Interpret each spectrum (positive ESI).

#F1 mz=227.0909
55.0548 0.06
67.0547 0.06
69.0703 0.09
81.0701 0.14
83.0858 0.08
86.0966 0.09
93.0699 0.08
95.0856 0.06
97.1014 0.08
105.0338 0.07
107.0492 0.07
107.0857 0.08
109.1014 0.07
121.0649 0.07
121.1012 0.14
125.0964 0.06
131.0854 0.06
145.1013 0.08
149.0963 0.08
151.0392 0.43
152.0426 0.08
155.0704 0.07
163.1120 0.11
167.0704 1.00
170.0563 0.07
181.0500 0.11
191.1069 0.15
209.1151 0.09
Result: Ion C11H15O5+, likely [M+H]+ of C11H14O5; structure open. Confidence 0.73. RT = 0.4 min.
Assigned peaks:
  181.0500: C9H9O4+
  167.0704: C9H11O3+
  155.0704: C8H11O3+
  151.0392: C8H7O3+
  149.0963: C10H13O+
  131.0854: C10H11+
  125.0964: C8H13O+
  121.1012: C9H13+
  121.0649: C8H9O+
  109.1014: C8H13+
  107.0857: C8H11+
  107.0492: C7H7O+
  105.0338: C7H5O+
  97.1014: C7H13+
  95.0856: C7H11+
  93.0699: C7H9+
  83.0858: C6H11+
  81.0701: C6H9+
  69.0703: C5H9+
  67.0547: C5H7+
  55.0548: C4H7+

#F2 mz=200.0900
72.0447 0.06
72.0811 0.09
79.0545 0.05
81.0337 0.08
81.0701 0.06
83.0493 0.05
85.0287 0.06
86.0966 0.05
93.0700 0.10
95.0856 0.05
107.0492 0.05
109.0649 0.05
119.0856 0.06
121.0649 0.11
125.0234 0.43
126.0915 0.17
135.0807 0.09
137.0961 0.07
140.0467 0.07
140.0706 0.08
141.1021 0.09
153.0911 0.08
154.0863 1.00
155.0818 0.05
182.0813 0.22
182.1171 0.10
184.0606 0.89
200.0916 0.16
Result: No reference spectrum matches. No formula scored well. Fragments with one fitting formula: 154.0863 C8H12NO2+, 126.0915 C7H12NO+, 125.0234 C6H5O3+, 121.0649 C8H9O+, 109.0649 C7H9O+, 107.0492 C7H7O+, 95.0856 C7H11+, 93.0700 C7H9+, 86.0966 C5H12N+, 81.0701 C6H9+, 81.0337 C5H5O+, 72.0811 C4H10N+, 72.0447 C3H6NO+. RT = 0.7 min

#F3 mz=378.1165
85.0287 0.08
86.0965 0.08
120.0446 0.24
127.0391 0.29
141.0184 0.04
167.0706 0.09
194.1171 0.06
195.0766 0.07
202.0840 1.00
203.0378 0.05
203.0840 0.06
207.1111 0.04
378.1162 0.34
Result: Tentative composition C16H21NNaO8+. This ion alone may not settle the call. Confidence 0.73. RT = 0.7 min.
Assigned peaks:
  378.1162: C16H21NNaO8+ (precursor)
  202.0840: C10H13NNaO2+
  194.1171: C11H16NO2+
  167.0706: C9H11O3+
  141.0184: C6H5O4+
  127.0391: C6H7O3+
  120.0446: C7H6NO+
  86.0965: C5H12N+
  85.0287: C4H5O2+

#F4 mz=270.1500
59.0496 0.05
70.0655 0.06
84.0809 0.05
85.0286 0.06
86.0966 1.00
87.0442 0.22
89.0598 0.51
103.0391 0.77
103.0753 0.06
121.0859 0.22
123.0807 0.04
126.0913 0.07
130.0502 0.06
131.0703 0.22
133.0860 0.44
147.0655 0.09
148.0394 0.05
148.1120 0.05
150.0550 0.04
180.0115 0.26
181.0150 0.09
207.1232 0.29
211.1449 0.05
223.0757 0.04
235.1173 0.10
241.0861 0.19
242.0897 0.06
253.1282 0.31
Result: Tentative composition C17H20NO2+. The call may need more than this one scan. Some main peaks are unassigned, so the spectrum may be mixed. RT = 0.7 min

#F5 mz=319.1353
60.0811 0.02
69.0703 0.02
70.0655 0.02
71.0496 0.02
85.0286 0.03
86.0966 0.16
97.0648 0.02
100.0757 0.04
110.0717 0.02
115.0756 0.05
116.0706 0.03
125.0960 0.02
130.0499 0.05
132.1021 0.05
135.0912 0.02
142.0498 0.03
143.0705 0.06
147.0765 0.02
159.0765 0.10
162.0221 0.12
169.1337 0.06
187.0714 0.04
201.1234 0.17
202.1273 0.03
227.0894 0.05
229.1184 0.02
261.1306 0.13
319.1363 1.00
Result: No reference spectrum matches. No formula scored well. Fragments with one fitting formula: 143.0705 C7H11O3+, 135.0912 C8H11N2+, 116.0706 C5H10NO2+, 115.0756 C6H11O2+, 86.0966 C5H12N+, 85.0286 C4H5O2+, 71.0496 C4H7O+, 70.0655 C4H8N+, 69.0703 C5H9+, 60.0811 C3H10N+. RT = 0.7 min

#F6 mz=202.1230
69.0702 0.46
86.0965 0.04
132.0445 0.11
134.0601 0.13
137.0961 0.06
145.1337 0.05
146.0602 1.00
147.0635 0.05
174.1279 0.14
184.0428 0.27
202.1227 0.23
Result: Ion C13H16NO+, likely [M+H]+ of C13H15NO; structure open. Confidence 0.83. RT = 1.2 min.
Assigned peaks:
  202.1227: C13H16NO+ (precursor)
  174.1279: C12H16N+
  146.0602: C9H8NO+
  137.0961: C9H13O+
  134.0601: C8H8NO+
  132.0445: C8H6NO+
  86.0965: C5H12N+
  69.0702: C5H9+

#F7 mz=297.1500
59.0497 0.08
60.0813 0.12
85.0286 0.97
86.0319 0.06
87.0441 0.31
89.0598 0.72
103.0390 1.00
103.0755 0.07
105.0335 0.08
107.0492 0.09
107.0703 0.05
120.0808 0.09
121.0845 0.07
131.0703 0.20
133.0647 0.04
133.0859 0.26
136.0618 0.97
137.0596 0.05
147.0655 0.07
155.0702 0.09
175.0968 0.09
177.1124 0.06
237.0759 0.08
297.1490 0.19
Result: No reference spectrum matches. No formula scored well. Fragments with one fitting formula: 136.0618 C5H6N5+, 131.0703 C6H11O3+, 107.0492 C7H7O+, 103.0755 C5H11O2+, 103.0390 C4H7O3+, 89.0598 C4H9O2+, 87.0441 C4H7O2+, 85.0286 C4H5O2+, 60.0813 C3H10N+, 59.0497 C3H7O+. RT = 1.3 min

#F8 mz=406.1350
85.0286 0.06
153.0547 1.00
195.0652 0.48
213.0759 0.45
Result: Ion C16H24NO11+, likely [M+NH4]+ of C16H20O11; structure open. Confidence 0.88. RT = 1.4 min.
Candidates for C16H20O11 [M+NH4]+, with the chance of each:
  COc1cc(CCC(=O)O)c(O)cc1OC1OC(C(=O)O)C(O)C(O)C1O 22%
  COc1c(O)ccc(CCC(=O)OC2OC(C(=O)O)C(O)C(O)C2O)c1O 18%
  COc1cc(CCC(=O)OC2OC(C(=O)O)C(O)C(O)C2O)c(O)cc1O 10%
  not listed 50%
Assigned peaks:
  213.0759: C10H13O5+
  195.0652: C10H11O4+
  153.0547: C8H9O3+
  85.0286: C4H5O2+

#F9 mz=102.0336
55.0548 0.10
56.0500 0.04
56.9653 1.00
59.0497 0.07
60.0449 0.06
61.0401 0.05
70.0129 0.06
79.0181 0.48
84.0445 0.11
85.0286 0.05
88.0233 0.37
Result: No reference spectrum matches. No formula scored well. RT = 1.5 min

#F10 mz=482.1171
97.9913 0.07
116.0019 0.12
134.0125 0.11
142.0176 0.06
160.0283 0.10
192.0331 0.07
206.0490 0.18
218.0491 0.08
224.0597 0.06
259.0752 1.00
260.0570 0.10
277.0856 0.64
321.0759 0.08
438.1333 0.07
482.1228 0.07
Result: Reads as calcium adduct ion (CaC13H31N2O12Cl+). Confidence 0.56. RT = 1.5 min

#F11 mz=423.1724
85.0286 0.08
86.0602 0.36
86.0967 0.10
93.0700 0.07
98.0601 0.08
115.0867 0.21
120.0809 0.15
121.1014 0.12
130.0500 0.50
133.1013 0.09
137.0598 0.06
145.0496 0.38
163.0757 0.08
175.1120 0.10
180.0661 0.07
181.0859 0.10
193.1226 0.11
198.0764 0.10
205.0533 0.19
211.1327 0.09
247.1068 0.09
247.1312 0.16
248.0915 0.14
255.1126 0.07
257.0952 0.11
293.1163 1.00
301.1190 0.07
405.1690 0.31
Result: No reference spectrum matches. No formula scored well. Fragments with one fitting formula: 133.1013 C10H13+, 130.0500 C5H8NO3+, 121.1014 C9H13+, 120.0809 C8H10N+, 115.0867 C5H11N2O+, 98.0601 C5H8NO+, 93.0700 C7H9+, 86.0967 C5H12N+, 86.0602 C4H8NO+, 85.0286 C4H5O2+. RT = 2.0 min

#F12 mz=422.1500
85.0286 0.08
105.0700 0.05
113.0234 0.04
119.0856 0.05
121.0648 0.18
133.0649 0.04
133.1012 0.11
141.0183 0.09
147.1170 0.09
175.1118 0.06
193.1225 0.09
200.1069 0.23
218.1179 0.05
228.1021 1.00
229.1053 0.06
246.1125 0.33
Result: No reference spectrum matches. No formula scored well. Fragments with one fitting formula: 147.1170 C11H15+, 133.1012 C10H13+, 121.0648 C8H9O+, 85.0286 C4H5O2+. RT = 2.3 min

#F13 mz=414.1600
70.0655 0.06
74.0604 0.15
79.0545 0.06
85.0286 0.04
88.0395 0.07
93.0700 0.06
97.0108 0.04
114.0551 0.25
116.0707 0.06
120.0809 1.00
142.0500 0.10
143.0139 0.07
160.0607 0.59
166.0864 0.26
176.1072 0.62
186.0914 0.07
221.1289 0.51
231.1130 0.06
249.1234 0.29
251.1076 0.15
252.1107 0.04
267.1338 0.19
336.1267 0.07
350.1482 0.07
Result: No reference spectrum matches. No formula scored well. Fragments with one fitting formula: 142.0500 C6H8NO3+, 120.0809 C8H10N+, 116.0707 C5H10NO2+, 114.0551 C5H8NO2+, 93.0700 C7H9+, 88.0395 C3H6NO2+, 79.0545 C6H7+, 74.0604 C3H8NO+, 70.0655 C4H8N+. RT = 2.6 min

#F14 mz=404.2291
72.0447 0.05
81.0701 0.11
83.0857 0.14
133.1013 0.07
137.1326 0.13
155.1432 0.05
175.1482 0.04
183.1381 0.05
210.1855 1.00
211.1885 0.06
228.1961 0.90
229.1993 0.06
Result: Tentative composition C19H34NO8+. Confidence 0.56. RT = 2.8 min.
Assigned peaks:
  228.1961: C13H26NO2+
  210.1855: C13H24NO+
  183.1381: C11H19O2+
  175.1482: C13H19+
  155.1432: C10H19O+
  137.1326: C10H17+
  133.1013: C10H13+
  83.0857: C6H11+
  81.0701: C6H9+
  72.0447: C3H6NO+

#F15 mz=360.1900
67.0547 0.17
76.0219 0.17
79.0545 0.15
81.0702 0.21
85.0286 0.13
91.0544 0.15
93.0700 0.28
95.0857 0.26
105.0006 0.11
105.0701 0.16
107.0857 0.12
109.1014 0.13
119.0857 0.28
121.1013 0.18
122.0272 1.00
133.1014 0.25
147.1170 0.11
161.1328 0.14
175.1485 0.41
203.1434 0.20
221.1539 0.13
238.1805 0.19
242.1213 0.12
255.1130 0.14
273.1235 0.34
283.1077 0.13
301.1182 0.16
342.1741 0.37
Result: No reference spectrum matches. No formula scored well. Fragments with one fitting formula: 161.1328 C12H17+, 147.1170 C11H15+, 133.1014 C10H13+, 121.1013 C9H13+, 119.0857 C9H11+, 109.1014 C8H13+, 107.0857 C8H11+, 105.0701 C8H9+, 95.0857 C7H11+, 93.0700 C7H9+, 91.0544 C7H7+, 85.0286 C4H5O2+, 81.0702 C6H9+, 79.0545 C6H7+, 67.0547 C5H7+. RT = 2.8 min

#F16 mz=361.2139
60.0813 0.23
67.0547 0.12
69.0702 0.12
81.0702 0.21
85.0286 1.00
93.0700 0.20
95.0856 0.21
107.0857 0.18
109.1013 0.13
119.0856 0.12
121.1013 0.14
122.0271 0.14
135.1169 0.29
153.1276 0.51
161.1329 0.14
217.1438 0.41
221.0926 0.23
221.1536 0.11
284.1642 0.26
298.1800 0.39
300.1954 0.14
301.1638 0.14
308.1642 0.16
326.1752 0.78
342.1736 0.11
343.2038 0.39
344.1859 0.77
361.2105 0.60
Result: Tentative composition C20H29N2O4+. This scan alone may not settle the call. Confidence 0.87. RT = 2.9 min.
Assigned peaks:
  361.2105: C20H29N2O4+ (precursor)
  344.1859: C20H26NO4+
  326.1752: C20H24NO3+
  308.1642: C20H22NO2+
  300.1954: C19H26NO2+
  298.1800: C19H24NO2+
  284.1642: C18H22NO2+
  221.1536: C14H21O2+
  221.0926: C11H13N2O3+
  217.1438: C11H21O4+
  161.1329: C12H17+
  153.1276: C10H17O+
  135.1169: C10H15+
  121.1013: C9H13+
  119.0856: C9H11+
  109.1013: C8H13+
  107.0857: C8H11+
  95.0856: C7H11+
  93.0700: C7H9+
  85.0286: C4H5O2+
  81.0702: C6H9+
  69.0702: C5H9+
  67.0547: C5H7+
  60.0813: C3H10N+

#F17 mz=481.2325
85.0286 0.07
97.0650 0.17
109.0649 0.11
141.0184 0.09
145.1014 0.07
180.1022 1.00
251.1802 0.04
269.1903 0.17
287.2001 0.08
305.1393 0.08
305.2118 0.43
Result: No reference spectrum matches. Formula candidates: C27H33N2O6+ (score 0.29, explains 97%). Fragments with one fitting formula: 145.1014 C11H13+, 109.0649 C7H9O+, 97.0650 C6H9O+, 85.0286 C4H5O2+. RT = 3.1 min

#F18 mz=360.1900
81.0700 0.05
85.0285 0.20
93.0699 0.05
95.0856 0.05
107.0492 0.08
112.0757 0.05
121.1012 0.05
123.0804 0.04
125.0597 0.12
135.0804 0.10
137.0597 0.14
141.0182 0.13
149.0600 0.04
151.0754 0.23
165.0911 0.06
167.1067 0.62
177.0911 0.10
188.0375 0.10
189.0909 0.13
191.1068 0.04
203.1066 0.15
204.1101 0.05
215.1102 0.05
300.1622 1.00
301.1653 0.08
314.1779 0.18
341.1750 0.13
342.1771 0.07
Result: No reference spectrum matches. No formula scored well. Fragments with one fitting formula: 95.0856 C7H11+, 93.0699 C7H9+, 85.0285 C4H5O2+. RT = 3.2 min

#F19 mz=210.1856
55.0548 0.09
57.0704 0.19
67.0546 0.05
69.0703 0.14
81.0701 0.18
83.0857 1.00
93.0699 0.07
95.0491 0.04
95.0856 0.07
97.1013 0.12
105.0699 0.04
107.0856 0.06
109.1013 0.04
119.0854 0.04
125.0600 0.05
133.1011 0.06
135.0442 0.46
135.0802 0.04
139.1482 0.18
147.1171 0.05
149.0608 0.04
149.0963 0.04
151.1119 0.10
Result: Tentative composition C13H24NO+. Confidence 0.67. RT = 3.3 min.
Assigned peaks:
  151.1119: C10H15O+
  147.1171: C11H15+
  139.1482: C10H19+
  133.1011: C10H13+
  109.1013: C8H13+
  107.0856: C8H11+
  105.0699: C8H9+
  97.1013: C7H13+
  95.0856: C7H11+
  95.0491: C6H7O+
  93.0699: C7H9+
  83.0857: C6H11+
  81.0701: C6H9+
  69.0703: C5H9+
  67.0546: C5H7+
  57.0704: C4H9+
  55.0548: C4H7+

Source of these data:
Species: Homo sapiens
Acquired on: Q Exactive
Preparation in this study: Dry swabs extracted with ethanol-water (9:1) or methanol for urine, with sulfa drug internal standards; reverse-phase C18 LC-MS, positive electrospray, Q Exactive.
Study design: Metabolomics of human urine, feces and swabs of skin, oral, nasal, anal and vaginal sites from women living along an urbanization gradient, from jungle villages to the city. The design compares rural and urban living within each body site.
Material: urine
Clinical group: healthy
Extract: methanol
Method: C18 positive ESI, Q Exactive
Data set: Amerindians UrbanizationGradient
